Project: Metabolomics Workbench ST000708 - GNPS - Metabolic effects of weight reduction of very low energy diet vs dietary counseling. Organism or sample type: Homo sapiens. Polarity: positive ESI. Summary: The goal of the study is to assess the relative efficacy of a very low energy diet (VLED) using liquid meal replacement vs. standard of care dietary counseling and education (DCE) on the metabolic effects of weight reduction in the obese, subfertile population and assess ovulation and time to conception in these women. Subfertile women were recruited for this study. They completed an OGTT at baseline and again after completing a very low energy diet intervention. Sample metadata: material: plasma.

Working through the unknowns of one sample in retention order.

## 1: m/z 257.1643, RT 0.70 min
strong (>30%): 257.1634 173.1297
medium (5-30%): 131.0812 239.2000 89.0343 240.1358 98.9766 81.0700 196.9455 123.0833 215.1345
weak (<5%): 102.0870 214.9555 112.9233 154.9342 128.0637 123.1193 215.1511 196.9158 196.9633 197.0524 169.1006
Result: Best ion formula, uncertain: C16H21N2O+.

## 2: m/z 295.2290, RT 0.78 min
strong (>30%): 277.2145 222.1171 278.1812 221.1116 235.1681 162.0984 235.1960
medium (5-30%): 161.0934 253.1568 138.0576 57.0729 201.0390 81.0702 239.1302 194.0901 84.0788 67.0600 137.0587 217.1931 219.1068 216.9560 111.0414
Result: The ion is C18H31O3+. This scan alone may not settle the call.

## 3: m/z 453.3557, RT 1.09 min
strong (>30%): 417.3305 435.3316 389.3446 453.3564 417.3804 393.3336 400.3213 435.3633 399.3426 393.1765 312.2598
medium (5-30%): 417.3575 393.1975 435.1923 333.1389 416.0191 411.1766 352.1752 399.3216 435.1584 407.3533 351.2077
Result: Best ion formula, uncertain: C27H49O5+. This scan alone may not settle the call.

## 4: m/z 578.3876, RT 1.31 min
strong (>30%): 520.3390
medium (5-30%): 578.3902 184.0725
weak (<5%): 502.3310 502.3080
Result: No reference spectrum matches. Ranked ion formulas (unconfirmed): C36H52NO5+, score 0.08.

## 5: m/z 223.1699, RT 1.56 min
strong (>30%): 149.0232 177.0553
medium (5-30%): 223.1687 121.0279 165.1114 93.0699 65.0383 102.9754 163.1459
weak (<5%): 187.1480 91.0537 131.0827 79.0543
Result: Best ion formula, uncertain: C14H23O2+. This spectrum alone may not be enough to confirm it. Some main peaks are unassigned, so the spectrum may be mixed.

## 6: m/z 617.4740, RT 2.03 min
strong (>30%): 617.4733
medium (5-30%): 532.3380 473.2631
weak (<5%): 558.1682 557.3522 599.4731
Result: The ion is C36H66NaO6+. This ion alone may not settle the call.

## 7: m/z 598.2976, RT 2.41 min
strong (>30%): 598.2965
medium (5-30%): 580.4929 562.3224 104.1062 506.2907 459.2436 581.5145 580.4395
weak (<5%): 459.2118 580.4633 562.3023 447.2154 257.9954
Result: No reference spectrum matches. No formula scored well. Losses from the precursor: HCl to 562.3224. By mass alone: 104.1062 C5H14NO+. Commonly read as 104.1062 (choline), though other structures fit.

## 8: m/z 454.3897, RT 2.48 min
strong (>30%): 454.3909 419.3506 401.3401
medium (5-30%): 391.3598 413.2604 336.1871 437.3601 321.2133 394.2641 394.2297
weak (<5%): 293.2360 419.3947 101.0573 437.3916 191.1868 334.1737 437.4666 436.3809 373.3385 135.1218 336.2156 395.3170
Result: Best ion formula, uncertain: C27H52NO4+.
Peak formulas, by exact mass: 454.3909 precursor | 437.3601 C27H49O4+ | 436.3809 C27H50NO3+ | 419.3506 C27H47O3+ | 401.3401 C27H45O2+ | 395.3170 C24H43O4+ | 391.3598 C26H47O2+ | 293.2360 C18H31NO2+•

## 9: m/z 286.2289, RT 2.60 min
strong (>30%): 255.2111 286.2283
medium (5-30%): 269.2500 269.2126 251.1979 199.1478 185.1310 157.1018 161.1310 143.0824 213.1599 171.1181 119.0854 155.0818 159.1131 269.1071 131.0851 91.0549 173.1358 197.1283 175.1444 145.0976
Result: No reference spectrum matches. No formula scored well. By mass alone: 157.1018 C12H13+, 131.0851 C10H11+, 119.0854 C9H11+, 91.0549 C7H7+.

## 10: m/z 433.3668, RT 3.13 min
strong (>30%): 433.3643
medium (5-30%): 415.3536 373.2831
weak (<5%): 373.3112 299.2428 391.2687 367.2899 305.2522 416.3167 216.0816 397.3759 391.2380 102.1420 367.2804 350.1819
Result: Best ion formula, uncertain: C28H49O3+. This scan alone may not settle the call.

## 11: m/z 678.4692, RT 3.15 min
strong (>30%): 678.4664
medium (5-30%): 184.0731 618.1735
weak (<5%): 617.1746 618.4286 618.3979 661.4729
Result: Ion C35H69NO9P+, likely [M+H]+ of C35H68NO9P; structure open. Class: Glycerophospholipids.
Peak formulas, by exact mass: 678.4664 precursor | 184.0731 C5H15NO4P+

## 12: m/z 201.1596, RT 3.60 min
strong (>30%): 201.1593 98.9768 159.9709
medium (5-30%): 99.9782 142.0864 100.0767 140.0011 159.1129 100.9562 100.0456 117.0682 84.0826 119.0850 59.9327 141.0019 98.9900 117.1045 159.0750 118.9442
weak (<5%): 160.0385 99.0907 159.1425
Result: Best ion formula, uncertain: C10H21N2O2+. This spectrum alone may not be enough to confirm it.

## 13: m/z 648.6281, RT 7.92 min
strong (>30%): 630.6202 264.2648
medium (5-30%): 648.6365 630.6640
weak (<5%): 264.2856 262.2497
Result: Likely the lipid Cer 42:2;O2 (C42H81NO3, [M+H]+).
Peak formulas, by exact mass: 648.6365 precursor | 630.6202 C42H80NO2+

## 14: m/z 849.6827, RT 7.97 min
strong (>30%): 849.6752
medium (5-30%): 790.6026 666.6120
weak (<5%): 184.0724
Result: The ion is C48H95N2NaO6P+.

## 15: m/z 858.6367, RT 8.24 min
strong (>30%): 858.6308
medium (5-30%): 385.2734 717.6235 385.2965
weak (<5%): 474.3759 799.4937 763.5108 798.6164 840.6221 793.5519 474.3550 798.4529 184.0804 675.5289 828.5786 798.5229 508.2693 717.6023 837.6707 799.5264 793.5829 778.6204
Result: Tentatively the lipid PE O-46:8 (C51H88NO7P, [M+H]+).

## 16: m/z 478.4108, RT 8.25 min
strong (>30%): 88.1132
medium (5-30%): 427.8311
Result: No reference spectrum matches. Ranked ion formulas (unconfirmed): C26H56NO6+, score 0.42. By mass alone: 88.1132 C5H14N+.

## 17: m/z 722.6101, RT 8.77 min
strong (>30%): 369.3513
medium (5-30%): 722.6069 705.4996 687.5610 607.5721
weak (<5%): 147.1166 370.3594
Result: Likely the lipid CE 20:4;O2 (C47H76O4, [M+NH4]+).
Peak formulas, by exact mass: 722.6069 precursor | 369.3513 C27H45+

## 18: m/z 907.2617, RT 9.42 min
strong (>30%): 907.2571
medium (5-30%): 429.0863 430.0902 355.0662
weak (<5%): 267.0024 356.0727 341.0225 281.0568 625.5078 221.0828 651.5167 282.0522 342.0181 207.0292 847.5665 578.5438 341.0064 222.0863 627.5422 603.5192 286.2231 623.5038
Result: Likely siloxane background ion.

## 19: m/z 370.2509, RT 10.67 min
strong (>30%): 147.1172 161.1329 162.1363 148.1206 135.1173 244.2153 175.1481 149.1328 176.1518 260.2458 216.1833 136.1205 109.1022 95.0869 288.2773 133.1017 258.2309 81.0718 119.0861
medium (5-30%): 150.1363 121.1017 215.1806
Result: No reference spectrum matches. Ranked ion formulas (unconfirmed): C19H36N3O2S+, score 0.09. By mass alone: 161.1329 C12H17+, 149.1328 C11H17+, 147.1172 C11H15+, 135.1173 C10H15+, 133.1017 C10H13+, 121.1017 C9H13+, 119.0861 C9H11+, 109.1022 C8H13+.

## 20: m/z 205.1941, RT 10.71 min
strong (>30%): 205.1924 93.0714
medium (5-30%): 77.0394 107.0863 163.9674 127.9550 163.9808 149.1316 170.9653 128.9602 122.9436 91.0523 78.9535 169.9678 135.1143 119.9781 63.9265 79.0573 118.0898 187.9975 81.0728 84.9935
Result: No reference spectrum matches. No formula scored well. Losses from the precursor: C4H8 to 149.1316. By mass alone: 107.0863 C8H11+, 77.0394 C6H5+.

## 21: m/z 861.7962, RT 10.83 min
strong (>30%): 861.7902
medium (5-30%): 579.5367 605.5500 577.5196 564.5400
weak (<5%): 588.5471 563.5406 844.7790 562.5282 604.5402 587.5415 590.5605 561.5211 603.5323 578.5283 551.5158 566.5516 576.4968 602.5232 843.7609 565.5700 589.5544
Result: Best ion formula, uncertain: C55H105O6+. This ion alone may not settle the call.
Peak formulas, by exact mass: 861.7902 precursor | 605.5500 C39H73O4+ | 604.5402 C39H72O4+• | 603.5323 C39H71O4+ | 588.5471 C39H72O3+• | 587.5415 C39H71O3+ | 579.5367 C37H71O4+ | 577.5196 C37H69O4+ | 563.5406 C37H71O3+ | 561.5211 C37H69O3+

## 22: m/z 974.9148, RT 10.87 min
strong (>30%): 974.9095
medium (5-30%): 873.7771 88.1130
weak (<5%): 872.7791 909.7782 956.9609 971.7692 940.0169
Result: Best ion formula, uncertain: C62H120NO6+. This scan alone may not settle the call.
